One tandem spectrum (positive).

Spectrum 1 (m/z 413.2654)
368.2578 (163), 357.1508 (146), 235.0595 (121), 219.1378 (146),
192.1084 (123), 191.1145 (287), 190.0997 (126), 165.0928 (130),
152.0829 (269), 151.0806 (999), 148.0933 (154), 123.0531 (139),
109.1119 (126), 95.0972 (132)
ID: Best ion formula, uncertain: C24H38NaO4+. Some main peaks are unassigned, so the spectrum may be mixed. RT = 556 s

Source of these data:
Organism or sample type: Mus musculus
Mass spectrometer: maXis
Study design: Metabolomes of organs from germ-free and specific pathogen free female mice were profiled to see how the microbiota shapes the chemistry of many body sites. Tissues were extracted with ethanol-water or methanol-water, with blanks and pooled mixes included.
Genotype: specific pathogen free
Extract: methanol-water (1:1)
Health: healthy
Sex: female
Method: extraction methanol-water (1:1); C18 positive ESI
Study: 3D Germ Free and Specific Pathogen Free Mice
Tags: mouse
Repository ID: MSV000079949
